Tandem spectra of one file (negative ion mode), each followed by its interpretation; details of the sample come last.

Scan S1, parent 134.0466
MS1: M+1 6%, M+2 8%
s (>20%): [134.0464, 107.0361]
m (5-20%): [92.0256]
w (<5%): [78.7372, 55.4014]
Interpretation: Ion formula C5H4N5-; adduct and structure open. This scan alone may not settle the call. Confidence 0.98. RT 4.0 min. CE 30.
Peaks: 92.0256 = C4H2N3- | 107.0361 = C4H3N4- | 134.0464 = C5H4N5- (precursor)

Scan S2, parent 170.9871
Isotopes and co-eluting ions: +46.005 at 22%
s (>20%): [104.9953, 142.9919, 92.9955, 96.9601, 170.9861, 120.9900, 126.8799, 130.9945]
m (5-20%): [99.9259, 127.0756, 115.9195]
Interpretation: Ion formula probably C5F5O-. Confidence 0.82. RT 4.0 min. CE 30.
Peaks: 92.9955 = C3F3- | 104.9953 = C4F3- | 120.9900 = C4F3O- | 142.9919 = C4F5- | 170.9861 = C5F5O- (precursor)
Possible structures for C5HF5O [M-H]- (probability): 3,4,4,5,5-pentafluorocyclopent-2-en-1-one, O=C1C=C(F)C(F)(F)C1(F)F: 7% | 2,3,4,5,6-pentafluoro-2H-pyran, FC1=C(F)C(F)=C(F)C(F)O1: 4% | O=C1C(F)=CC(F)(F)C1(F)F (in silico): 4% | something else: 85%

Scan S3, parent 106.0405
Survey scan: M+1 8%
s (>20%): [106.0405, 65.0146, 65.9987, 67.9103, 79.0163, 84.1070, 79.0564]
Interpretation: Ion formula C5H4N3-; adduct and structure open. This scan alone may not settle the call. RT 4.0 min. CE 30.

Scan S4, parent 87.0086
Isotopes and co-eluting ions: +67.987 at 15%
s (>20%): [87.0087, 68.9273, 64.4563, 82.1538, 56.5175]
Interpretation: Ion formula probably C3H3O3-. This scan alone may not settle the call. Some main peaks are unassigned, so the spectrum may be mixed. RT 4.0 min. CE 30.

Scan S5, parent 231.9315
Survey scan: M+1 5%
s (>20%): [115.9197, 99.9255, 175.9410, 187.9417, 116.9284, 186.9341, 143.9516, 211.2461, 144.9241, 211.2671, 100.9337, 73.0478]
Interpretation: Reads as inorganic or metal-containing ion. Confidence 0.80. RT 4.0 min. CE 30.

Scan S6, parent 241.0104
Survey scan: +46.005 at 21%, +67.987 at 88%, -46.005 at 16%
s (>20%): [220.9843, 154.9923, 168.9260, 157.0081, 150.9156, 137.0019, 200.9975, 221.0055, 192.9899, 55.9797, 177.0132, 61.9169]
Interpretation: Ion formula probably C6H4F7O2-. This scan alone may not settle the call. RT 4.0 min. CE 30.

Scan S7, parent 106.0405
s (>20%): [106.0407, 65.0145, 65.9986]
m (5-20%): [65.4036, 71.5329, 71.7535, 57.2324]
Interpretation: C5H4N3-; most likely C5H5N3 as [M-H]-. No structure assigned. RT 4.1 min. CE 30.

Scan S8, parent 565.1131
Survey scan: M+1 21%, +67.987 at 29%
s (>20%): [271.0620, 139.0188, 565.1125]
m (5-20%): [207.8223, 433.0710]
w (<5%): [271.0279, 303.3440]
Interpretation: Formula candidates: C24H25N2O12S- 0.35. RT 4.2 min. CE 30.

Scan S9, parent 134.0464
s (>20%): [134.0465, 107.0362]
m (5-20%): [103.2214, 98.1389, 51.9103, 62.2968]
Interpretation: Ion formula C5H4N5-; adduct and structure open. This scan alone may not settle the call. RT 4.2 min. CE 30.

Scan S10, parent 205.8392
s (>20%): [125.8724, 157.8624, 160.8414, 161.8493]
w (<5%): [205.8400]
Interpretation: Reads as inorganic or metal-containing ion. Confidence 0.80. RT 4.3 min. CE 30.

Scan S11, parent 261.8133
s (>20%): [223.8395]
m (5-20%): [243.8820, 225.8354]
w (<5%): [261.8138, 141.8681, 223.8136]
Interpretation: Reads as inorganic or metal-containing ion. Confidence 0.80. RT 4.4 min. CE 30.

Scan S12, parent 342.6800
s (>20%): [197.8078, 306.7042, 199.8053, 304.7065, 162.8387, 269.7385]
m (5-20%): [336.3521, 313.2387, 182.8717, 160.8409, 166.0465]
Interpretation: Reads as inorganic or metal-containing ion. Confidence 0.80. RT 4.4 min. CE 30.

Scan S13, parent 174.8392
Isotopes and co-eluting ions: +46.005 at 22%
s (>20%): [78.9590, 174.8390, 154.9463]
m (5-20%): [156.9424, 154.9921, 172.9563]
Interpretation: Reads as inorganic or metal-containing ion. Confidence 0.80. RT 4.4 min. CE 30.

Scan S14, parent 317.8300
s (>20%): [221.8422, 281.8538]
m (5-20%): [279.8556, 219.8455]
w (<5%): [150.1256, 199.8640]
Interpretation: Reads as inorganic or metal-containing ion. Confidence 0.80. RT 4.4 min. CE 30.

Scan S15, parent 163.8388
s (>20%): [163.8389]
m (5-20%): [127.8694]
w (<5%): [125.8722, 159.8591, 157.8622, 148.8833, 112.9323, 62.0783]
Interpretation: Reads as inorganic or metal-containing ion. Confidence 0.80. RT 4.4 min. CE 30.

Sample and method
MS platform: Thermo Q Exactive HF hybrid Orbitrap
Run type: pooled QC
Sample: chromatography: HILIC; XBridge BEH Amide (100 x 2.1mm,2.5um); material: HEK cells
Project: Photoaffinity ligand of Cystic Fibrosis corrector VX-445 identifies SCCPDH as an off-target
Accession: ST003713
